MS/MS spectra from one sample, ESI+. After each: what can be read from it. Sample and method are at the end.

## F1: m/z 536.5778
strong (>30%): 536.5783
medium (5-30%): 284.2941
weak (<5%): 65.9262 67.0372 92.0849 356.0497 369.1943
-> The ion is C36H74NO+. This scan alone may not settle the call. RT = 711 s

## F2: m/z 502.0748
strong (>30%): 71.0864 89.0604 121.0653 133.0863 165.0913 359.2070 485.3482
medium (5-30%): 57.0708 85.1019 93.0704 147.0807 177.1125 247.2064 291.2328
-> Small ions: 133.0863 C6H13O3+, 121.0653 C8H9O+, 89.0604 C4H9O2+. Commonly read as 133.0863 (polyethylene glycol unit), 89.0604 (polyethylene glycol unit), though other structures fit. RT = 91 s

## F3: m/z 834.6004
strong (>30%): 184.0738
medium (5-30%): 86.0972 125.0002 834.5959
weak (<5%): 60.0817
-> Probably PC 40:6, C48H84NO8P, as [M+H]+. This scan alone may not settle the call. RT = 473 s

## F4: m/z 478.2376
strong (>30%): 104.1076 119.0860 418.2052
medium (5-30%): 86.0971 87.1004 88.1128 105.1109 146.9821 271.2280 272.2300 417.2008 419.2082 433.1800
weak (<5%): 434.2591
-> Small ions: 119.0860 C9H11+, 104.1076 C5H14NO+, 86.0971 C5H12N+. Commonly read as 104.1076 (choline), 86.0971 (leucine or isoleucine immonium), though other structures fit. RT = 68 s

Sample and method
Organism or sample type: Homo sapiens
Extract: chloroform/methanol (2:1)
Material: plasma
Method: positive mode (ESI+)
Study: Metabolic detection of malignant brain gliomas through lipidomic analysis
